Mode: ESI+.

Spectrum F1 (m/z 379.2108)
strong (>30%): 95.0860 [C7H11+] 97.0652 [C6H9O+] 107.0858 [C8H11+] 109.0651 [C7H9O+] 109.1015 [C8H13+] 121.1013 123.0806 137.0961 169.0859 [C9H13O3+]
medium (5-30%): 119.0857 [C9H11+]
Best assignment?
Best ion formula, uncertain: C21H31O6+. This scan alone may not settle the call. Observed at 9.0 min.

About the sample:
Source given for the study: environmental samples
Mass spectrometer: Q Exactive
This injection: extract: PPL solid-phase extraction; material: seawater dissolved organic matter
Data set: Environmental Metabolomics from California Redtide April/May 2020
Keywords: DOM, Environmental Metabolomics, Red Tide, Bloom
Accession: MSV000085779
